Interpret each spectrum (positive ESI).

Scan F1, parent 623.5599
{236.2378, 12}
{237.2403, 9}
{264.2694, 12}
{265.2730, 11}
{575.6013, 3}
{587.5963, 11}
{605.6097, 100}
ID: Ion formula C39H75O5+; adduct and structure open. Some main peaks are unassigned, so the spectrum may be mixed. RT = 508 s

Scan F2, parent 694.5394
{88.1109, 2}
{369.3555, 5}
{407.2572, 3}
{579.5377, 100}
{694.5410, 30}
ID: Tentative composition C37H77NO8P+. Another ion of the same compound would help confirm this. RT = 511 s

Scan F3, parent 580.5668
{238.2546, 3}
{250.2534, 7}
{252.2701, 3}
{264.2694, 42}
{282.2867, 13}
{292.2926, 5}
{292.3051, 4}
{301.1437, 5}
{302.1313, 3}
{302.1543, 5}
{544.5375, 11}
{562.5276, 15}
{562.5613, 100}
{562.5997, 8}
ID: Tentative composition C37H74NO3+. This scan alone may not settle the call. RT = 462 s

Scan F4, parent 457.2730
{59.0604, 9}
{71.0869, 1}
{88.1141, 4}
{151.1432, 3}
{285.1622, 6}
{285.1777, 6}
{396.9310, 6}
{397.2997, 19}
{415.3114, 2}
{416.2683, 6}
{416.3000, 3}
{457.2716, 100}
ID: Ion formula C26H42KO4+; adduct and structure open. Another ion of the same compound would help confirm this. RT = 292 s

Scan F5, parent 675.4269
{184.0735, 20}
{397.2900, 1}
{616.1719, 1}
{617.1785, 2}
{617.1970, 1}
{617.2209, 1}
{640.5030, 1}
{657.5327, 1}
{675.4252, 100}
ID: Tentative formulas, best first: C42H59O7+ 0.09. RT = 343 s

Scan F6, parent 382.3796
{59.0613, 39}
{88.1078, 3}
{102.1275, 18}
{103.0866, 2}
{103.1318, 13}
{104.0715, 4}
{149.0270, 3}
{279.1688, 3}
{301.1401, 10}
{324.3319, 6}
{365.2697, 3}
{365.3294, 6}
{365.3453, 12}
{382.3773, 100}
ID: Small ions: 104.0715 C4H10NO2+, 103.0866 C4H11N2O+, 102.1275 C6H16N+, 59.0613 C2H7N2+. RT = 267 s

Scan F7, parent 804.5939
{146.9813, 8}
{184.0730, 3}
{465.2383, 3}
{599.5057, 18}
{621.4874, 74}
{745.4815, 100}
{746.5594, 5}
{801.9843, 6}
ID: Tentative composition C47H83NO7P+. This spectrum alone may not be enough to confirm it. RT = 359 s

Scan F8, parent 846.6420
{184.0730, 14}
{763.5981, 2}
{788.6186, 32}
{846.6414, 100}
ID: Tentative composition C50H89NO7P+. This scan alone may not settle the call. RT = 432 s

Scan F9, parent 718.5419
{184.0734, 100} C5H15NO4P+
{577.5232, 80}
{716.2774, 2}
ID: Ion formula C39H77NO8P+; adduct and structure open. This scan alone may not settle the call. RT = 411 s

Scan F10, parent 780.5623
{118.0435, 4}
{118.1228, 5} C6H16NO+
{184.0762, 5} C12H10NO+
{307.3015, 3}
{363.2888, 4}
{389.3059, 100} C25H41O3+
{392.2928, 42}
{512.3189, 7}
{575.5035, 4}
{597.4862, 15}
{639.5661, 63}
{721.4871, 14}
{724.5215, 3}
{762.5833, 3}
ID: Ion C44H79NO8P+, likely [M+H]+ of C44H78NO8P; structure open. RT = 456 s

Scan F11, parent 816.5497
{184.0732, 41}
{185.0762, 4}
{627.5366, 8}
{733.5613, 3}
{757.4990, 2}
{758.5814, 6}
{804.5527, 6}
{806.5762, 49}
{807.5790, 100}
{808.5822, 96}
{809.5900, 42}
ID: Tentative composition C45H80NNaO8P+. This scan alone may not settle the call. Some main peaks are unassigned, so the spectrum may be mixed. RT = 365 s

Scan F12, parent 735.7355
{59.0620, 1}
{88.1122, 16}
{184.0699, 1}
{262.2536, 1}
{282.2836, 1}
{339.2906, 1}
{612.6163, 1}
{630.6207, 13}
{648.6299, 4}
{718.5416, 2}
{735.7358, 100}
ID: Tentative formulas, best first: C47H95N2O3+ 0.12. Small ions: 88.1122 C5H14N+. RT = 512 s

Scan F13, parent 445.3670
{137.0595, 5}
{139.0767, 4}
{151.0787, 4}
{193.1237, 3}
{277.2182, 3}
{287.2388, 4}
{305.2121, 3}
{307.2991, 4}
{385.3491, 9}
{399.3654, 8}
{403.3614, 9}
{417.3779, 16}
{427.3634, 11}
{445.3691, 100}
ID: Unassigned. RT = 396 s

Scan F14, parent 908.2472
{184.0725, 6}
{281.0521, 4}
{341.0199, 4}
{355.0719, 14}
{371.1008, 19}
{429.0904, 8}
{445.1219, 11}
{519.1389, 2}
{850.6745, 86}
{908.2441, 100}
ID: Reads as siloxane background ion. This scan alone may not settle the call. RT = 468 s

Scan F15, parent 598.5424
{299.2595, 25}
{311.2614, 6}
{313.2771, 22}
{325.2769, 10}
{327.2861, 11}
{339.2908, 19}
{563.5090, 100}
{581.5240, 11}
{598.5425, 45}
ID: Ion formula C36H72NO5+; adduct and structure open. RT = 459 s

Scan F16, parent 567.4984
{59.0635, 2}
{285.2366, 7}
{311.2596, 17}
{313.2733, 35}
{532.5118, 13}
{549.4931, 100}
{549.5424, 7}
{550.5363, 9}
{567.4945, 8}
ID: Ion formula C35H67O5+; adduct and structure open. RT = 452 s

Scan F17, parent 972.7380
{262.2561, 1}
{264.2681, 7} C18H34N+
{612.5969, 5}
{612.6208, 2}
{630.6158, 53} C42H80NO2+
{648.6279, 14} C42H82NO3+
{792.6927, 2}
{810.6737, 2}
{833.6520, 1}
{912.6403, 3}
{912.6830, 2}
{954.7332, 58}
{972.7401, 100} C54H102NO13+ precursor
ID: Ion formula C54H102NO13+; adduct and structure open. Class: Sphingolipids. RT = 461 s

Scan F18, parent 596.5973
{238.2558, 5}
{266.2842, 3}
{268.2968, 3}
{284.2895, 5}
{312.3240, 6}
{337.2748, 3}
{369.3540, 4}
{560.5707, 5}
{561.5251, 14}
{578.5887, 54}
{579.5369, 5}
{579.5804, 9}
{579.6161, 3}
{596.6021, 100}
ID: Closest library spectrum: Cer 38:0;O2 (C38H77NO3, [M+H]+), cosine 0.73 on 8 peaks; too weak to name it. Tentative formulas, best first: C38H78NO3+ 0.84. If right, neutral C38H77NO3, [M+H]+. Assuming C38H78NO3+: fragments: 578.5887 C38H76NO2+, 312.3240 C20H42NO+, 266.2842 C18H36N+. RT = 491 s

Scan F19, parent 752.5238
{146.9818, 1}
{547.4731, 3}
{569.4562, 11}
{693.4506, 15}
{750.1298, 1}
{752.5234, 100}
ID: Ion formula C40H76NNaO8P+; adduct and structure open. RT = 338 s

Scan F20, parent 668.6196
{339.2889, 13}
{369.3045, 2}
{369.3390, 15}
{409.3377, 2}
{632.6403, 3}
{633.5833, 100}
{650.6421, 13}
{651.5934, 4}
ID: Tentative formulas, best first: C41H82NO5+ 0.89. If right, neutral C41H78O5, [M+NH4]+. Assuming C41H82NO5+: peaks explained: 651.5934 C41H79O5+, 633.5833 C41H77O4+, 339.2889 C21H39O3+. RT = 514 s

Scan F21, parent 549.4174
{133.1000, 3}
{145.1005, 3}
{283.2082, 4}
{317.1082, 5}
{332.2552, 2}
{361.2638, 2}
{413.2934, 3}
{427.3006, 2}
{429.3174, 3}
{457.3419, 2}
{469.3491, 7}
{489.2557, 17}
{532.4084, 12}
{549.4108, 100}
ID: Tentative composition C33H57O6+. RT = 274 s

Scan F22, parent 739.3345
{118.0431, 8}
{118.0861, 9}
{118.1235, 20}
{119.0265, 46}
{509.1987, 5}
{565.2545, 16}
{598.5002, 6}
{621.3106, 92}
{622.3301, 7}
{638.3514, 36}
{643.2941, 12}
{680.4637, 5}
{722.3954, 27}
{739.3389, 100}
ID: Small ions: 118.1235 C6H16NO+, 118.0861 C5H12NO2+. RT = 283 s

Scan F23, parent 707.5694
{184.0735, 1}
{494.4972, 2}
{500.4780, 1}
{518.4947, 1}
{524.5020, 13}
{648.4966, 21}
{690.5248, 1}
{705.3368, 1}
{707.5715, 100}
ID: Tentative formulas, best first: C38H80N2O7P+ 0.09. RT = 317 s

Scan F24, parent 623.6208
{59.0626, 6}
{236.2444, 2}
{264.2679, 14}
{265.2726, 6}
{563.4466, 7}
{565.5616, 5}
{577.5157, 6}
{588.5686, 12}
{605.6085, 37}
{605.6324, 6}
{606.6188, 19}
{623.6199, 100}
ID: Tentative formulas, best first: C38H79N4O2+ 0.09. Mass differences fit H2O to 605.6085. RT = 475 s

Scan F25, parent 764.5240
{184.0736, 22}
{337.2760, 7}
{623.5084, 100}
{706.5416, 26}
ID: Ion formula C43H75NO8P+; adduct and structure open. RT = 361 s

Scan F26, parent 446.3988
{139.0744, 5} C8H11O2+
{164.1049, 2}
{165.0897, 20}
{290.2961, 5}
{307.3025, 2}
{308.3034, 6}
{418.3762, 5}
{428.3880, 100} C29H50NO+
{429.3728, 11} C29H49O2+
ID: Tentative composition C29H52NO2+. RT = 300 s.
Possible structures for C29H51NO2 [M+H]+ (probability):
  Cc1c(C)c2c(c(C)c1NO)CCC(C)(CCCC(C)CCCC(C)CCCC(C)C)O2: 0.10
  Cc1c(N)c(C)c2c(c1CO)OC(C)(CCCC(C)CCCC(C)CCCC(C)C)CC2 (in silico): 0.04
  something else: 0.86

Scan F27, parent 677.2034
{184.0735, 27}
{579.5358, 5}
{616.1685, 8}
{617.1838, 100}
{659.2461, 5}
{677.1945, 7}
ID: Tentative formulas, best first: C39H33O11+ 0.16. RT = 282 s

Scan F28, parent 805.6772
{184.0726, 16} C5H15NO4P+
{622.4941, 1}
{622.5891, 1}
{664.5762, 1}
{746.4848, 1}
{746.6101, 3}
{747.5734, 1}
{747.6109, 3}
{776.0894, 1}
{795.6442, 1}
{805.6744, 100} C45H94N2O7P+ precursor
ID: Tentative composition C45H94N2O7P+. RT = 449 s

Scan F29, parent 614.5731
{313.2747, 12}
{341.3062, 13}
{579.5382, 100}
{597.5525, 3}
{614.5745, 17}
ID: Ion formula C37H76NO5+; adduct and structure open. This scan alone may not settle the call. RT = 504 s

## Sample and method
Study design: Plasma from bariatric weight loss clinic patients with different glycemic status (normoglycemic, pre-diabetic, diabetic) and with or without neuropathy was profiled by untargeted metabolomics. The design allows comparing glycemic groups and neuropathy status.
Run type: pooled QC
Method: reversed-phase LC-MS positive mode QTOF
Data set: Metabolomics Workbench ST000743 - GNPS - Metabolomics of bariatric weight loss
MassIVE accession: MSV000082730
